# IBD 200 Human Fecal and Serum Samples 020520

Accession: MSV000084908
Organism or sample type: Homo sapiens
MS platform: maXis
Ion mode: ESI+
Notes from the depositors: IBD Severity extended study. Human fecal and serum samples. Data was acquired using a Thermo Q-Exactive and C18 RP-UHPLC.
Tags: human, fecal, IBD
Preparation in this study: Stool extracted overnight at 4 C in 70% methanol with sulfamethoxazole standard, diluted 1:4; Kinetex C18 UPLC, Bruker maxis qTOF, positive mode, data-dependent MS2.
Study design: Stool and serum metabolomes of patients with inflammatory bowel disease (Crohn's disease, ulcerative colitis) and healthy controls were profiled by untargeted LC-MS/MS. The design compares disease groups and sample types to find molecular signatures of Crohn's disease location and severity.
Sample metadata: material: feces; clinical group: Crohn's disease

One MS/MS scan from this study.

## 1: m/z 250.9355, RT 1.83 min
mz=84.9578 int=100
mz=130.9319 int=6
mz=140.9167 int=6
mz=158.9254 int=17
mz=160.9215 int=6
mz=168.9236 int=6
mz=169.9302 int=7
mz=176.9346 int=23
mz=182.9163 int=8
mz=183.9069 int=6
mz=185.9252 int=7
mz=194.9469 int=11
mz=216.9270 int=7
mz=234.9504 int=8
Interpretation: Reads as inorganic or metal-containing ion. (p = 0.65)
